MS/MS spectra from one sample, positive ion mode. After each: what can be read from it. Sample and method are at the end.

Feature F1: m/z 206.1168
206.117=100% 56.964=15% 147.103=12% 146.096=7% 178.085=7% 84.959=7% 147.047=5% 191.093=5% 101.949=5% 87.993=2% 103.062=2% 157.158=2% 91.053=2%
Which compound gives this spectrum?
Precursor loses C2H4 to 178.085, C2H4O2 to 146.096. Best ion formula, uncertain: C12H16NO2+. Estimated probability 0.60. RT = 212 s

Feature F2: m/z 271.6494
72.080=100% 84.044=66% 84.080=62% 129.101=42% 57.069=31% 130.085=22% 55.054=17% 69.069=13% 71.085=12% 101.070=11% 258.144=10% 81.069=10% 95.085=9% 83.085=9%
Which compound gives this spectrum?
Low-mass fragments fit 71.085 C5H11+, 69.069 C5H9+, 57.069 C4H9+, 55.054 C4H7+. Formula: undetermined. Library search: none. RT = 205 s

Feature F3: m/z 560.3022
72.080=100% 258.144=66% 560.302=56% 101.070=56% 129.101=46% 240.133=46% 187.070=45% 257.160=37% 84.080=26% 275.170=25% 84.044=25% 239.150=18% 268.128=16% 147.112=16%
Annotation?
Low-mass fragments fit 129.101 C6H13N2O+, 101.070 C4H9N2O+, 84.080 C5H10N+, 84.044 C4H6NO+, 72.080 C4H10N+. Formula: undetermined. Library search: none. RT = 205 s

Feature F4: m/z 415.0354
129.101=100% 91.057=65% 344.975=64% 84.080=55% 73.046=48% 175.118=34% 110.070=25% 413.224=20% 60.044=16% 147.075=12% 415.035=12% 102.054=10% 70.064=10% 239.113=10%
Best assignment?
Low-mass fragments fit 147.075 C5H11N2O3+, 129.101 C6H13N2O+, 110.070 C5H8N3+, 84.080 C5H10N+, 60.044 C2H6NO+. Formula: undetermined. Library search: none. RT = 211 s

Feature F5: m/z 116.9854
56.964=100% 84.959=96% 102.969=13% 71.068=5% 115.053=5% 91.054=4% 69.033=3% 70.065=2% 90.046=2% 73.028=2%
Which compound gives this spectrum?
Likely inorganic or metal-containing ion. Estimated probability 0.80. RT = 208 s

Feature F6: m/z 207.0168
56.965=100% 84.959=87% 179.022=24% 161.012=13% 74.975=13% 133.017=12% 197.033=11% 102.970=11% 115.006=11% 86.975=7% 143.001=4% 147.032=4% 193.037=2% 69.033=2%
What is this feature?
Probably not a sample metabolite as such: calcium adduct ion, CaC5H11O6+. Estimated probability 0.79. RT = 208 s

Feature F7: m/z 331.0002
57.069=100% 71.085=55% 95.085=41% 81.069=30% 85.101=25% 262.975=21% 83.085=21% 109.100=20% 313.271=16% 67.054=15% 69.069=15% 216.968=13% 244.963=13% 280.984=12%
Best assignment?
Low-mass fragments fit 95.085 C7H11+, 85.101 C6H13+, 81.069 C6H9+, 71.085 C5H11+, 57.069 C4H9+. Formula: undetermined. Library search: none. RT = 210 s

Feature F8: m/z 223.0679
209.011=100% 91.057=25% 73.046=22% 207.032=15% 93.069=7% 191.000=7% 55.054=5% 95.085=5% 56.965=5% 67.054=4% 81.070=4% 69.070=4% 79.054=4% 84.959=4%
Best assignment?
Composition C8H12N2NaO4+; not identified further. Another ion of the same compound would help confirm this. Much of the strong signal is not assigned to this ion. RT = 215 s

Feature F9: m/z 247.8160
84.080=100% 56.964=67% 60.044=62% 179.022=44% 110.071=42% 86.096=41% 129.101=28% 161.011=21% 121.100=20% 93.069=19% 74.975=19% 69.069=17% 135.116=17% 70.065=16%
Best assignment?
Formula: undetermined. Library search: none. RT = 208 s

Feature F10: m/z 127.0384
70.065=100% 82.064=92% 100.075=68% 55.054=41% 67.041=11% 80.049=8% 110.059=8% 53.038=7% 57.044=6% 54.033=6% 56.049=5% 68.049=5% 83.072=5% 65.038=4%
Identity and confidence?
Low-mass fragments fit 57.044 C2H5N2+, 55.054 C4H7+, 54.033 C3H4N+, 53.038 C4H5+. Formula: undetermined. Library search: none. RT = 212 s

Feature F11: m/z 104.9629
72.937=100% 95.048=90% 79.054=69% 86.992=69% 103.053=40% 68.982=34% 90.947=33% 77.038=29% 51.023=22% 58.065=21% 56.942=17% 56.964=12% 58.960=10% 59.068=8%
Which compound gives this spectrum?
Precursor loses CH4O to 72.937. Formula: undetermined. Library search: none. RT = 207 s

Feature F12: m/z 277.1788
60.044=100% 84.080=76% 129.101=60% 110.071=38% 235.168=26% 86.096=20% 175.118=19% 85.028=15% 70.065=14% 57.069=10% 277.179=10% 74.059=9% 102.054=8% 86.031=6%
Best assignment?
Precursor loses C2H2O to 235.168. Low-mass fragments fit 129.101 C6H13N2O+, 86.096 C5H12N+, 85.028 C4H5O2+, 84.080 C5H10N+, 60.044 C2H6NO+. Formula: undetermined. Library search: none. RT = 215 s

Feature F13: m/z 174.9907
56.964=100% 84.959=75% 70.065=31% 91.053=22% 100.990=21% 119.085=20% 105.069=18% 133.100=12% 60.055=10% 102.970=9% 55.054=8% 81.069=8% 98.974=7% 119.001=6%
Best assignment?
Probably not a sample metabolite as such: calcium adduct ion, CaC4H7O5+. This scan alone may not settle the call. Estimated probability 0.91. RT = 205 s

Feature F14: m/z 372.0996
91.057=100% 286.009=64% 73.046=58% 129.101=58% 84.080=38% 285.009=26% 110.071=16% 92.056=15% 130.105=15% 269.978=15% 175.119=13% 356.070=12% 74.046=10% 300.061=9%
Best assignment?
Likely siloxane background ion. This scan alone may not settle the call. Estimated probability 0.93. RT = 213 s

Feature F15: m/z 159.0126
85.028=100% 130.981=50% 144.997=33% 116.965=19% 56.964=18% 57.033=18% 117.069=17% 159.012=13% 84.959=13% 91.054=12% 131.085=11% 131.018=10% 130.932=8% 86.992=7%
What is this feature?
Precursor loses C2H4 to 130.981, C3H6 to 116.965. Low-mass fragments fit 57.033 C3H5O+. Formula: undetermined. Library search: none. RT = 215 s

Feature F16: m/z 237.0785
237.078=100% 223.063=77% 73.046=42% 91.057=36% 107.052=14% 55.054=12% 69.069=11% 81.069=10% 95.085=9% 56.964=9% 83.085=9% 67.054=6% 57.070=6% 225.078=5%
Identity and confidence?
Likely siloxane background ion. Estimated probability 0.95. RT = 207 s

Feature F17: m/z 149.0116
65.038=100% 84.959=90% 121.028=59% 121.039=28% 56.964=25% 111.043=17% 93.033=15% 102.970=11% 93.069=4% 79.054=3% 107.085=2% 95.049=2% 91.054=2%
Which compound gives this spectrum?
Precursor loses C2H6O to 102.970. Formula: undetermined. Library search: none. RT = 214 s

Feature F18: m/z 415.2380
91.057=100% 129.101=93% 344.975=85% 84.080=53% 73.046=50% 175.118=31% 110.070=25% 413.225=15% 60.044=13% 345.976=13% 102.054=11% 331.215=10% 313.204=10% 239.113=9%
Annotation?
Low-mass fragments fit 129.101 C6H13N2O+, 110.070 C5H8N3+, 102.054 C4H8NO2+, 84.080 C5H10N+, 60.044 C2H6NO+. Formula: undetermined. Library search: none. RT = 214 s

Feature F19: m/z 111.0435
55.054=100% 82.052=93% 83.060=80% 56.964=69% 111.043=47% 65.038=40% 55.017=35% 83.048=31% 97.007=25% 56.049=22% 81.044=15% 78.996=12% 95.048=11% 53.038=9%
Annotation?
Precursor loses CO to 83.048, CH2O2 to 65.038. Ion C6H7O2+, likely [M+H]+ of C6H6O2; structure open. RT = 215 s

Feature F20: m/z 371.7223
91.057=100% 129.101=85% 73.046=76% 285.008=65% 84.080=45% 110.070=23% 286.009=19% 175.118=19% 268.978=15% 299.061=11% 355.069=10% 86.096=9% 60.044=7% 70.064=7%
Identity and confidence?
Low-mass fragments fit 129.101 C6H13N2O+, 110.070 C5H8N3+, 86.096 C5H12N+, 84.080 C5H10N+, 60.044 C2H6NO+. Formula: undetermined. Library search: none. RT = 211 s

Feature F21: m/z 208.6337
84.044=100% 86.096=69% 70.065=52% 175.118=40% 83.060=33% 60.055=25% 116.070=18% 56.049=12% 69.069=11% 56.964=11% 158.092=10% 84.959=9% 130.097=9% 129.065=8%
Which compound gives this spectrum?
Formula: undetermined. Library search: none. RT = 207 s

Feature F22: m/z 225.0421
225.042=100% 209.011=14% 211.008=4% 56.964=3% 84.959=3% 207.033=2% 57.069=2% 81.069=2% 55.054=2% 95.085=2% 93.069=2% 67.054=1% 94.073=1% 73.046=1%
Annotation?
Low-mass fragments fit 93.069 C7H9+, 81.069 C6H9+, 67.054 C5H7+, 57.069 C4H9+, 55.054 C4H7+. Formula: undetermined. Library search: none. RT = 211 s

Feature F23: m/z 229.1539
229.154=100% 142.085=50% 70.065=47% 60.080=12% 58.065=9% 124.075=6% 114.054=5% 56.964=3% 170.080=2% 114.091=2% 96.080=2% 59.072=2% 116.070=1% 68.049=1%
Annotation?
Tentatively Tmap, CC(C(=O)N1CCCC1C(=O)[O-])[N+](C)(C)C (C11H21N2O3, [M]+). Class: Carboxylic acids and derivatives. Estimated probability 0.69. RT = 213 s.
Candidates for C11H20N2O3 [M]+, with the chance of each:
Tmap, CC(C(=O)N1CCCC1C(=O)[O-])[N+](C)(C)C (0.69)
other (0.31)

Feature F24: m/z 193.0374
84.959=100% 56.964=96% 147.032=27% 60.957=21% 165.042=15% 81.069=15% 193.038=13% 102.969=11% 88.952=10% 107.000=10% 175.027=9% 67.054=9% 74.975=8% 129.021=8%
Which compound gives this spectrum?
Probably not a sample metabolite as such: calcium adduct ion, CaC5H13O5+. Estimated probability 0.75. RT = 209 s

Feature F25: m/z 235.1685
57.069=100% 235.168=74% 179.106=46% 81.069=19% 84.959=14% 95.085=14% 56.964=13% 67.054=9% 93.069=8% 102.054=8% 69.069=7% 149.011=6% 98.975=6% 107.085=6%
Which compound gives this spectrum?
Precursor loses C4H8 to 179.106. [M+H]+ of C15H22O2; a weak lead is 3,5-Ditert-butyl-4-hydroxybenzaldehyde, CC(C)(C)c1cc(C=O)cc(C(C)(C)C)c1O or something close to it. Estimated probability 0.53. RT = 213 s.
Candidates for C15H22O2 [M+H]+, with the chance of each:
3,5-Ditert-butyl-4-hydroxybenzaldehyde, CC(C)(C)c1cc(C=O)cc(C(C)(C)C)c1O (0.36)
3,5-Di-tert-butylsalicylaldehyde, CC(C)(C)c1cc(C=O)c(O)c(C(C)(C)C)c1 (0.12)
other (0.52)

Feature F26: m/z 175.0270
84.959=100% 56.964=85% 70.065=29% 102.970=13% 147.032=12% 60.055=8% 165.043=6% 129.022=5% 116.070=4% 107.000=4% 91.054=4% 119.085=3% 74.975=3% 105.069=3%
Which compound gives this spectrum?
Probably not a sample metabolite as such: calcium adduct ion, CaC5H11O4+. Estimated probability 0.71. RT = 208 s

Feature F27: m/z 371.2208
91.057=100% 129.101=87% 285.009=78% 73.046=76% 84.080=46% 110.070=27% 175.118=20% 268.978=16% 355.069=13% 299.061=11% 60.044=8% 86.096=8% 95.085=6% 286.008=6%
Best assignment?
Likely metal adduct ion. Estimated probability 0.88. RT = 212 s

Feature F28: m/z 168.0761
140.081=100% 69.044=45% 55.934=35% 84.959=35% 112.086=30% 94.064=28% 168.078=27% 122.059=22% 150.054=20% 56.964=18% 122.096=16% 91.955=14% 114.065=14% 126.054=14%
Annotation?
Precursor loses CO to 140.081. Best ion formula, uncertain: C7H10N3O2+. This scan alone may not settle the call. Estimated probability 0.73. RT = 215 s

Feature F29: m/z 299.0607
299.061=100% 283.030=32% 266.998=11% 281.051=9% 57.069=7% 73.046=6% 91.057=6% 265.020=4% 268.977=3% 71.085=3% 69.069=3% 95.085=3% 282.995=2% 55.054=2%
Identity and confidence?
Low-mass fragments fit 95.085 C7H11+, 71.085 C5H11+, 69.069 C5H9+, 57.069 C4H9+, 55.054 C4H7+. Formula: undetermined. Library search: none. RT = 210 s

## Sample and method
Organism: Homo sapiens
MS platform: Orbitrap Fusion Lumos
Sample: method: C18 HSS T3, positive mode; material: plasma (NIST RM 8231 suite); extract: cold ethanol protein precipitation; group: suite 3 material C
Dataset: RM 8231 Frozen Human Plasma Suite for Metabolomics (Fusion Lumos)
